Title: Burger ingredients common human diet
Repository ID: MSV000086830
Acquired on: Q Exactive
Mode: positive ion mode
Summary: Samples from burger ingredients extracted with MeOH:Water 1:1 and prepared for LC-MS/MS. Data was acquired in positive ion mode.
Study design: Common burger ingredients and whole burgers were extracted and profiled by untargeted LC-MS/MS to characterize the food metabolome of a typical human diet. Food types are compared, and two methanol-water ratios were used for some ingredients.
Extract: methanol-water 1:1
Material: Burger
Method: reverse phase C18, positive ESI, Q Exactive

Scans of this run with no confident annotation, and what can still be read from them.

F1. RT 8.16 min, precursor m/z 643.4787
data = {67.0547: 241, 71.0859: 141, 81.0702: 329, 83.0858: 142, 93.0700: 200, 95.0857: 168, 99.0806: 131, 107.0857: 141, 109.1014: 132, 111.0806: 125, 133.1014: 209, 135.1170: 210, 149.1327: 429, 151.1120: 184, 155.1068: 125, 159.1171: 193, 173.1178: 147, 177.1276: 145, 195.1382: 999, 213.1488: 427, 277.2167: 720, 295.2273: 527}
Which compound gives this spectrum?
Tentative composition C36H67O9+. Another ion of the same compound would help confirm this.
Assigned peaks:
- 67.0547 = C5H7+
- 71.0859 = C5H11+
- 81.0702 = C6H9+
- 83.0858 = C6H11+
- 93.0700 = C7H9+
- 95.0857 = C7H11+
- 99.0806 = C6H11O+
- 107.0857 = C8H11+
- 109.1014 = C8H13+
- 111.0806 = C7H11O+
- 133.1014 = C10H13+
- 135.1170 = C10H15+
- 149.1327 = C11H17+
- 151.1120 = C10H15O+
- 155.1068 = C9H15O2+
- 159.1171 = C12H15+
- 173.1178 = C9H17O3+
- 177.1276 = C12H17O+
- 195.1382 = C12H19O2+
- 213.1488 = C12H21O3+
- 277.2167 = C18H29O2+
- 295.2273 = C18H31O3+

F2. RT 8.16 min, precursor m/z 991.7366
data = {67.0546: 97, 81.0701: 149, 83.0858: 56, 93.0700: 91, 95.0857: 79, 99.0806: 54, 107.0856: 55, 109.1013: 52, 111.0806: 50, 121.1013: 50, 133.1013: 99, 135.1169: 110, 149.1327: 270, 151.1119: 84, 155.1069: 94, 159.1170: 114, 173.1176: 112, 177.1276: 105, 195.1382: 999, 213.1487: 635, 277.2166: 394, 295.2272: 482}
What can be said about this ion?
Fragments with one fitting formula: 173.1176 C9H17O3+, 159.1170 C12H15+, 155.1069 C9H15O2+, 151.1119 C10H15O+, 149.1327 C11H17+, 135.1169 C10H15+, 133.1013 C10H13+, 109.1013 C8H13+, 107.0856 C8H11+, 99.0806 C6H11O+, 95.0857 C7H11+, 93.0700 C7H9+, 83.0858 C6H11+, 81.0701 C6H9+, 67.0546 C5H7+. Formula: undetermined. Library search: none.

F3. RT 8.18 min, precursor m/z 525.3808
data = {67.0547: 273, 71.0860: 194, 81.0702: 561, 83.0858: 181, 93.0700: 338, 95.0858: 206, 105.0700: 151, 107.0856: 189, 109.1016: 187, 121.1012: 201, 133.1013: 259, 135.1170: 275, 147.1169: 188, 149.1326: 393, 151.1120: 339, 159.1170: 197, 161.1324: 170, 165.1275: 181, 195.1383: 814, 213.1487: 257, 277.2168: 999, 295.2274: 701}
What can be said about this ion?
Fragments with one fitting formula: 165.1275 C11H17O+, 161.1324 C12H17+, 159.1170 C12H15+, 151.1120 C10H15O+, 149.1326 C11H17+, 147.1169 C11H15+, 135.1170 C10H15+, 133.1013 C10H13+, 121.1012 C9H13+, 109.1016 C8H13+, 107.0856 C8H11+, 105.0700 C8H9+, 95.0858 C7H11+, 93.0700 C7H9+, 83.0858 C6H11+, 81.0702 C6H9+, 71.0860 C5H11+, 67.0547 C5H7+. Formula candidates: C30H53O7+ (100% of fragment height). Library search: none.
